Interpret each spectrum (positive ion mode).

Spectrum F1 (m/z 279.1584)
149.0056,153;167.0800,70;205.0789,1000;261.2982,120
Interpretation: Composition C16H23O4+; not identified further. This scan alone may not settle the call. Much of the strong signal is not assigned to this ion. Retention time: 24.3 min.

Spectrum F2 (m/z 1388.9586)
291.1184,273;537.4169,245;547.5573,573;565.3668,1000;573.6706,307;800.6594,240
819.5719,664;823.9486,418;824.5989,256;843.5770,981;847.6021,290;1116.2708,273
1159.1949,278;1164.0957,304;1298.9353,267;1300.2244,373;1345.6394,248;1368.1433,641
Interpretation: Ion formula probably C75H140NO17P2+. Another ion of the same compound would help confirm this. Much of the strong signal is not assigned to this ion. Retention time: 24.1 min.

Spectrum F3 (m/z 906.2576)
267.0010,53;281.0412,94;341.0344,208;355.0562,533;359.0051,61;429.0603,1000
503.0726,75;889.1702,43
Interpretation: Reads as siloxane background ion. This scan alone may not settle the call. Estimated probability 0.93. Retention time: 24.2 min.

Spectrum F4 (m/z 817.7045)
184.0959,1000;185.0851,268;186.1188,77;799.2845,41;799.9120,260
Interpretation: Ion formula probably C47H96N2O6P+. The selected precursor is its M+2 isotope peak. Estimated probability 0.50. Retention time: 24.5 min.

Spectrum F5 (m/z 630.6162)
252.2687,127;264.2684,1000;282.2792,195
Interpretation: A weak lead: Cer 42:2;O2, C42H81NO3, [M+H-H2O]+. Estimated probability 0.67. Retention time: 24.5 min.
Peak assignments: 282.2792 C18H36NO+ | 264.2684 C18H34N+ | 252.2687 C17H34N+

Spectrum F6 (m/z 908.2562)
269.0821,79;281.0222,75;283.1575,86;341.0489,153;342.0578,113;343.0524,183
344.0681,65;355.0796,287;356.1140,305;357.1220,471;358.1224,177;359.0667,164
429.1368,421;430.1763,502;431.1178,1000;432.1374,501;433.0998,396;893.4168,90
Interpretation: Reads as siloxane background ion. This scan alone may not settle the call. Estimated probability 0.93. Retention time: 24.3 min.

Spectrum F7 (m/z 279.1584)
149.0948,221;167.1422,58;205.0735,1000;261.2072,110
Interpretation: Composition C16H23O4+; not identified further. This scan alone may not settle the call. Much of the strong signal is not assigned to this ion. Retention time: 24.7 min.

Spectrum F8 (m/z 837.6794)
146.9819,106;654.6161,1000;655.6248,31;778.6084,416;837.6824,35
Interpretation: Probably SM 42:1;O2, C47H95N2O6P, as [M+Na]+. Estimated probability 0.83. Retention time: 24.4 min.
Peak assignments: 837.6824 C47H95N2NaO6P+ (precursor) | 778.6084 C44H86NNaO6P+ (loss of C3H9N) | 146.9819 C2H5NaO4P+

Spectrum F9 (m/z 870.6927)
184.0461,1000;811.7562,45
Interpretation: Ion formula probably C50H97NO8P+. This scan alone may not settle the call. Retention time: 24.3 min.

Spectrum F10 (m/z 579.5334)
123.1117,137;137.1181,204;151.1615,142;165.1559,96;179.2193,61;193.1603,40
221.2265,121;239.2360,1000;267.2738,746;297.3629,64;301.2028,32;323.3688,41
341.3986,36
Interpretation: Composition C37H71O4+; not identified further. This scan alone may not settle the call. Retention time: 24.3 min.

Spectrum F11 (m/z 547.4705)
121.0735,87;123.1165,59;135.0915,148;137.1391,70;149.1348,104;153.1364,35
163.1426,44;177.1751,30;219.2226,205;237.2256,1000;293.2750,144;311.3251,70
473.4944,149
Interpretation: Ion formula probably C35H63O4+. Much of the strong signal is not assigned to this ion. Retention time: 24.5 min.

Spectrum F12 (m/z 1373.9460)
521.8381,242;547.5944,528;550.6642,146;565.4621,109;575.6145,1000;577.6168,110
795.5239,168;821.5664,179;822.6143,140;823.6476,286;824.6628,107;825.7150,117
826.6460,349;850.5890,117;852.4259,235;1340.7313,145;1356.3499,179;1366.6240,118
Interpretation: Ion formula probably C75H139O17P2+. Another ion of the same compound would help confirm this. Much of the strong signal is not assigned to this ion. Retention time: 24.6 min.

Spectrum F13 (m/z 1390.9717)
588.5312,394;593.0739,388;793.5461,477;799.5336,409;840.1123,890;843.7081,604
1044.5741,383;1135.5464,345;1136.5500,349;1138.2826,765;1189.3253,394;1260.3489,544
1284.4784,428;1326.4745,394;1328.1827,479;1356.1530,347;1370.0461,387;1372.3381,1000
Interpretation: Ion formula probably C75H142NO17P2+. Another ion of the same compound would help confirm this. Much of the strong signal is not assigned to this ion. Retention time: 24.5 min.

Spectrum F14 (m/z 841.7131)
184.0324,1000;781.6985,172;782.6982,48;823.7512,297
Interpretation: Ion formula probably C49H98N2O6P+. Retention time: 24.4 min.

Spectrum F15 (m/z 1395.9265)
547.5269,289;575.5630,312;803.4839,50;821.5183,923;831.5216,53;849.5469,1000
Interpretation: Ion formula probably C75H138NaO17P2+. This scan alone may not settle the call. Much of the strong signal is not assigned to this ion. Retention time: 24.5 min.

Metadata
Organism or sample type: Homo sapiens
Mass spectrometer: LTQ Orbitrap Velos
Method: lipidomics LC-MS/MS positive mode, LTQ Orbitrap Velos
Extract: chloroform/methanol lipid phase (MPLEx)
Treatment: mock infection (no virus)
Material: hepatocarcinoma cell line cells
Time: 72 h
Dataset: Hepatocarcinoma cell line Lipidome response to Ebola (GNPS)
